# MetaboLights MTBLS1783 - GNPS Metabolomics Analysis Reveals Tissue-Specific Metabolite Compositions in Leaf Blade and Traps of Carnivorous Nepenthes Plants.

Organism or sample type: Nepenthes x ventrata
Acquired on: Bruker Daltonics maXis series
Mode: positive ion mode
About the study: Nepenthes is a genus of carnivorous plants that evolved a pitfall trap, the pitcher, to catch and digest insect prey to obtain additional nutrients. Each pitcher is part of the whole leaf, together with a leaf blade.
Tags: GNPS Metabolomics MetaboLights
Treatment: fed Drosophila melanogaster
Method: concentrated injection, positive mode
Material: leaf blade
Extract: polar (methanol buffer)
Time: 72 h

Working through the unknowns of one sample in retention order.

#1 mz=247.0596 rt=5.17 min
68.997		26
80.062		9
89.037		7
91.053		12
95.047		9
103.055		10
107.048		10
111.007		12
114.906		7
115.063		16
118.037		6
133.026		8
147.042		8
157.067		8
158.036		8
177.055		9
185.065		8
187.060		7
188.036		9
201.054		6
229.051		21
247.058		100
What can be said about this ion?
Best ion formula, uncertain: C13H11O5+.

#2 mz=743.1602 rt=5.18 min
123.044		13 <C7H7O2+>
135.045		3
139.039		100 <C7H7O3+>
140.043		7
141.044		4
151.037		4
163.038		12 <C9H7O3+>
179.033		11 <C9H7O4+>
259.058		6 <C18H11S+>
271.060		9 <C15H11O5+>
273.077		6
283.059		21 <C16H11O5+>
284.064		6
287.057		5 <C12H15O6S+>
299.056		9
301.071		28 <C16H13O6+>
302.076		5
421.085		6
444.094		3
743.167		12 <precursor>
Which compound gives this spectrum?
Best ion formula, uncertain: C35H35O16S+. A better scan would help confirm this.

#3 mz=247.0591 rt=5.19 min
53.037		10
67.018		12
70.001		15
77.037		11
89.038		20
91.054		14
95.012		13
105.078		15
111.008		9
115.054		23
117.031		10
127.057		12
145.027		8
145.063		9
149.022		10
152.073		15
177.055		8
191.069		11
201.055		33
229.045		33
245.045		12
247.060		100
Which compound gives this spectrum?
Ion formula C13H11O5+; adduct and structure open.

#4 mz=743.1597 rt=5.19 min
123.044		18 <C7H7O2+>
139.038		100 <C7H7O3+>
140.042		8
141.047		4
151.038		5 <C8H7O3+>
163.039		18 <C9H7O3+>
179.033		8 <C9H7O4+>
255.063		5
259.059		4 <C14H11O5+>
269.047		5 <C12H13O5S+>
271.061		5
273.073		5 <C19H13S+>
283.060		14 <C16H11O5+>
284.063		7
287.055		16 <C15H11O6+>
299.051		12 <C20H11OS+>
301.071		34 <C16H13O6+>
302.071		11
421.095		4
439.102		7 <C23H19O9+>
443.099		4 <C19H23O10S+>
743.165		12 <precursor>
What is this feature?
Best ion formula, uncertain: C35H35O16S+. A better scan would help confirm this.

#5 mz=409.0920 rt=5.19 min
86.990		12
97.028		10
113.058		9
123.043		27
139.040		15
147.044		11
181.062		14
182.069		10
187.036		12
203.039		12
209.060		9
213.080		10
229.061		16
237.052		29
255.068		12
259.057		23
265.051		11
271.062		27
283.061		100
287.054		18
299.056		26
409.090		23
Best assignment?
Small ions: 97.028 C5H5O2+.

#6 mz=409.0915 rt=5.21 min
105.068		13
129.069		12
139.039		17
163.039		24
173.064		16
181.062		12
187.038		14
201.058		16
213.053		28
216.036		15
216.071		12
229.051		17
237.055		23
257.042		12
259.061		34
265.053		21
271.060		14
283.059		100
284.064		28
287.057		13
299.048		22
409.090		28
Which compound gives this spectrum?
Small ions: 139.039 C7H7O3+, 129.069 C10H9+.

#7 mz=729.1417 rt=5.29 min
123.045		14 <C7H7O2+>
127.037		14
139.039		17 <C7H7O3+>
151.041		8
153.018		100 <C7H5O4+>
163.038		8 <C9H7O3+>
247.061		24
259.062		8
260.062		6
271.061		31
272.064		13
283.060		5 <C16H11O5+>
287.056		20
289.067		6
299.053		5
303.050		5 <C15H11O7+>
409.089		8
411.106		16 <C22H19O8+>
412.110		5
559.123		8 <C30H23O11+>
560.130		5
603.116		5
Annotation?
Ion C37H29O16+, likely [M+H]+ of C37H28O16; structure open.

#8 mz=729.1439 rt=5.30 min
123.043		7 <C7H7O2+>
127.037		8
139.039		5 <C7H7O3+>
151.040		8
153.018		100 <C7H5O4+>
154.021		6
163.038		15 <C9H7O3+>
245.043		9 <C13H9O5+>
247.062		16
259.060		13 <C14H11O5+>
271.061		31
273.070		5
283.061		7
287.056		15
288.061		5
289.069		10 <C15H13O6+>
299.060		6 <C9H15O11+>
407.083		7
410.092		7
411.106		16 <C22H19O8+>
419.075		6 <C23H15O8+>
433.088		6
Identity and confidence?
Ion C37H29O16+, likely [M+H]+ of C37H28O16; structure open.

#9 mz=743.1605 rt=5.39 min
123.043		6 <C7H7O2+>
139.039		100 <C7H7O3+>
140.041		16
151.039		13 <C8H7O3+>
163.039		11 <C9H7O3+>
179.032		20
245.042		10 <C17H9S+>
255.058		6
259.057		11 <C18H11S+>
283.060		24 <C16H11O5+>
287.056		23
288.056		6
289.078		7
291.088		7 <C12H19O6S+>
299.057		24 <C13H15O6S+>
301.070		19 <C16H13O6+>
302.076		8
311.052		6 <C21H11OS+>
421.091		11 <C23H17O8+>
422.096		8
439.101		13 <C23H19O9+>
743.159		24 <precursor>
Annotation?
Best ion formula, uncertain: C35H35O16S+. A better scan would help confirm this.

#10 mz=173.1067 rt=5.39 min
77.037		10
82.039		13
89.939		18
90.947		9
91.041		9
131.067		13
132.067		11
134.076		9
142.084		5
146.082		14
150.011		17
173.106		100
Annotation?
Ion formula C11H13N2+; adduct and structure open. A better scan would help confirm this.

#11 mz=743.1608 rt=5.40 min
90.883		11
123.046		27 <C4H11O2S+>
129.004		11
139.038		100 <C7H7O3+>
140.041		12
179.033		23 <C9H7O4+>
245.041		15 <C17H9S+>
257.047		19 <C11H13O5S+>
259.061		15
270.053		9
273.067		10
283.059		39 <C16H11O5+>
285.075		9 <C16H13O5+>
287.054		55 <C15H11O6+>
288.054		11
299.052		30 <C20H11OS+>
301.072		36 <C13H17O6S+>
311.051		10 <C21H11OS+>
421.091		14 <C23H17O8+>
433.093		15 <C21H21O8S+>
439.101		20 <C23H19O9+>
743.161		49 <precursor>
Best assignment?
Best ion formula, uncertain: C35H35O16S+. A better scan would help confirm this.

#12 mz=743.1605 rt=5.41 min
102.036		5
139.039		100 <C7H7O3+>
139.080		7
140.044		13
163.038		21 <C9H7O3+>
179.033		8 <C9H7O4+>
245.047		6 <C10H13O5S+>
257.043		10
259.063		6 <C11H15O5S+>
261.066		5
269.091		6
273.071		9
283.062		24 <C13H15O5S+>
287.057		15 <C12H15O6S+>
299.057		21 <C13H15O6S+>
301.070		19 <C16H13O6+>
302.074		6
311.061		7 <C10H15O11+>
421.094		13 <C20H21O8S+>
439.104		24 <C20H23O9S+>
440.111		8
743.160		16 <precursor>
Best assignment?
Best ion formula, uncertain: C35H35O16S+. A better scan would help confirm this.

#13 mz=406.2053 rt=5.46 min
67.056		21
83.048		17 <C5H7O+>
85.032		22
85.064		11 <C5H9O+>
91.053		19
101.912		13
107.089		13
108.050		12
111.044		20 <C6H7O2+>
121.064		11 <C8H9O+>
131.084		20 <C10H11+>
145.100		30
147.078		25
149.095		21 <C10H13O+>
167.059		12
191.106		33 <C12H15O2+>
209.116		36 <C12H17O3+>
217.051		12
227.127		100 <C12H19O4+>
228.129		29
277.073		12
321.020		14
Annotation?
[M+NH4]+ of C18H28O9; a weak lead is 12:4+3O fatty acyl hexoside, O=C(O)CC1CCC(=O)C1CC=CCCOC1OC(CO)C(O)C(O)C1O or something close to it.
Ranked candidates for C18H28O9 [M+NH4]+: 12:4+3O fatty acyl hexoside, O=C(O)CC1CCC(=O)C1CC=CCCOC1OC(CO)C(O)C(O)C1O: 0.21; O=C(O)CC1CCC(=O)C1CC=CCCOC1C(CO)OC(O)C(O)C1O: 0.09; beta-Glucopyranosyl-11-hydroxyjasmonic acid, CC(C=CCC1C(=O)CCC1CC(=O)O)OC1OC(CO)C(O)C(O)C1O: 0.06; none of these: 0.64

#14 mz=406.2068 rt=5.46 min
61.026		10
68.990		10
71.049		14 <C4H7O+>
85.028		20 <C4H5O2+>
85.065		40 <C5H9O+>
107.050		10 <C7H7O+>
107.086		37 <C8H11+>
123.043		10 <C7H7O2+>
125.058		12
131.083		13
135.118		12
145.101		15 <C11H13+>
147.080		17 <C10H11O+>
149.096		31 <C10H13O+>
163.111		10 <C11H15O+>
167.106		15 <C10H15O2+>
191.102		18
192.111		13
209.117		100 <C12H17O3+>
210.122		13
227.127		82 <C12H19O4+>
228.131		14
Identity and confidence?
[M+NH4]+ of C18H28O9; a weak lead is 12:4+3O fatty acyl hexoside, O=C(O)CC1CCC(=O)C1CC=CCCOC1OC(CO)C(O)C(O)C1O or something close to it.
Ranked candidates for C18H28O9 [M+NH4]+: 12:4+3O fatty acyl hexoside, O=C(O)CC1CCC(=O)C1CC=CCCOC1OC(CO)C(O)C(O)C1O: 0.18; beta-Glucopyranosyl-11-hydroxyjasmonic acid, CC(C=CCC1C(=O)CCC1CC(=O)O)OC1OC(CO)C(O)C(O)C1O: 0.06; O=C(O)CC1CCC(=O)C1CC=CCCOC1C(CO)OC(O)C(O)C1O: 0.04; none of these: 0.72

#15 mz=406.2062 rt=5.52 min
79.052		8
81.070		8 <C6H9+>
85.027		17
85.065		29 <C5H9O+>
91.055		19
97.030		11
103.084		7
107.085		9 <C8H11+>
119.085		11 <C9H11+>
129.073		8
131.086		28 <C10H11+>
145.103		13
149.096		28 <C10H13O+>
150.099		11
163.108		13
167.106		14 <C10H15O2+>
191.108		14
192.111		8
209.117		43 <C12H17O3+>
210.121		13
227.127		100 <C12H19O4+>
228.130		23
Annotation?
[M+NH4]+ of C18H28O9; a weak lead is 12:4+3O fatty acyl hexoside, O=C(O)CC1CCC(=O)C1CC=CCCOC1OC(CO)C(O)C(O)C1O or something close to it.
Ranked candidates for C18H28O9 [M+NH4]+: 12:4+3O fatty acyl hexoside, O=C(O)CC1CCC(=O)C1CC=CCCOC1OC(CO)C(O)C(O)C1O: 0.32; beta-Glucopyranosyl-11-hydroxyjasmonic acid, CC(C=CCC1C(=O)CCC1CC(=O)O)OC1OC(CO)C(O)C(O)C1O: 0.09; O=C(O)CC1CCC(=O)C1CC=CCCOC1C(CO)OC(O)C(O)C1O: 0.06; CC(C=CCC1C(=O)CCC1CC(=O)O)OC1(O)C(CO)OCC(O)C1O: 0.03; none of these: 0.50

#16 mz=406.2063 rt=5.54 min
71.049		10 <C4H7O+>
79.055		7 <C6H7+>
85.027		29 <C4H5O2+>
85.064		18 <C5H9O+>
86.033		7
93.068		11
97.028		7 <C5H5O2+>
105.070		15 <C8H9+>
107.083		7
121.064		10 <C8H9O+>
125.062		8
131.084		26
145.047		8
145.101		11 <C11H13+>
149.097		26 <C10H13O+>
150.096		8
167.105		9
191.107		23 <C12H15O2+>
209.118		52 <C12H17O3+>
210.120		12
227.127		100 <C12H19O4+>
228.130		25
What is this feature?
[M+NH4]+ of C18H28O9; a weak lead is 12:4+3O fatty acyl hexoside, O=C(O)CC1CCC(=O)C1CC=CCCOC1OC(CO)C(O)C(O)C1O or something close to it.
Ranked candidates for C18H28O9 [M+NH4]+: 12:4+3O fatty acyl hexoside, O=C(O)CC1CCC(=O)C1CC=CCCOC1OC(CO)C(O)C(O)C1O: 0.32; beta-Glucopyranosyl-11-hydroxyjasmonic acid, CC(C=CCC1C(=O)CCC1CC(=O)O)OC1OC(CO)C(O)C(O)C1O: 0.09; O=C(O)CC1CCC(=O)C1CC=CCCOC1C(CO)OC(O)C(O)C1O: 0.06; CC(C=CCC1C(=O)CCC1CC(=O)O)OC1(O)C(CO)OCC(O)C1O: 0.03; none of these: 0.50

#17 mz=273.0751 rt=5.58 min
93.033		9 <C6H5O+>
95.049		8 <C6H7O+>
95.067		5
105.046		10
115.038		5 <C5H7O3+>
115.054		5 <C9H7+>
123.044		100 <C7H7O2+>
124.048		10
132.066		5
137.034		9
148.051		7
152.066		4
161.063		9
163.036		6
257.943		5
273.077		8 <precursor>
Annotation?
Best ion formula, uncertain: C15H13O5+.

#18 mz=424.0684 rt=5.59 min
57.070		8 <C4H9+>
88.039		27 <C3H6NO2+>
135.011		9 <C4H7O3S+>
149.080		8
153.018		100 <C7H5O4+>
154.019		19
155.015		12 <C7H7O2S+>
165.012		8
166.009		8
192.994		8 <C9H5O3S+>
194.028		23 <C5H8NO7+>
194.972		9
240.031		31 <C10H10NO4S+>
261.025		10 <C9H9O9+>
271.005		27
272.057		8
307.026		16 <C14H11O6S+>
314.993		9
315.034		8
317.014		13
319.022		8
424.068		11 <precursor>
Best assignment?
Ion C18H18NO9S+, likely [M+H]+ of C18H17NO9S; structure open. A better scan would help confirm this.

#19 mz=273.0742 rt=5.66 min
77.035		7
102.044		6
105.047		4
110.073		11
123.044		100 <C7H7O2+>
124.047		8
151.034		5
161.060		8 <C10H9O2+>
172.061		9
173.057		5
189.052		5
228.083		4
230.053		6
255.063		7
273.077		8 <precursor>
Identity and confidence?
Best ion formula, uncertain: C15H13O5+. A better scan would help confirm this.

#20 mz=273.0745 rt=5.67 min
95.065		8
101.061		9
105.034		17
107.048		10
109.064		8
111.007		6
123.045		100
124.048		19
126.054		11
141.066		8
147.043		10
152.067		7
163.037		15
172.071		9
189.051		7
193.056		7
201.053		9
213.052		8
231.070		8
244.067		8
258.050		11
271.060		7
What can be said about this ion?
Best ion formula, uncertain: C15H13O5+.

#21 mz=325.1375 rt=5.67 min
53.037		6
54.044		13
55.020		7
69.035		7
71.050		6 <C4H7O+>
81.032		9
91.038		6 <C3H7O3+>
115.073		6
118.064		11 <C8H8N+>
119.069		11
134.047		7
145.074		12
162.079		8
173.070		14 <C10H9N2O+>
175.085		25
182.054		6
191.080		100 <C10H11N2O2+>
192.084		7
208.029		7
229.025		6
307.132		21
308.131		18
Which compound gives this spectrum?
Likely Quinoxalinedione + 2Methyl +, Cc1cc2[nH]c(=O)c(=O)n(CC(O)C(O)C(O)CO)c2cc1C (C15H20N2O6, [M+H]+).
Ranked candidates for C15H20N2O6 [M+H]+: Quinoxalinedione + 2Methyl +, Cc1cc2[nH]c(=O)c(=O)n(CC(O)C(O)C(O)CO)c2cc1C: 0.79; none of these: 0.21

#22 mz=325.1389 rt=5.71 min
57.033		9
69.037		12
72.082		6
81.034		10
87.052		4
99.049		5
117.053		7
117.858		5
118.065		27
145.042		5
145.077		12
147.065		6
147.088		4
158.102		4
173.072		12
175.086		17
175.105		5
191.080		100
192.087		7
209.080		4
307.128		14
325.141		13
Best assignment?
Ion formula C15H21N2O6+; adduct and structure open. A better scan would help confirm this.
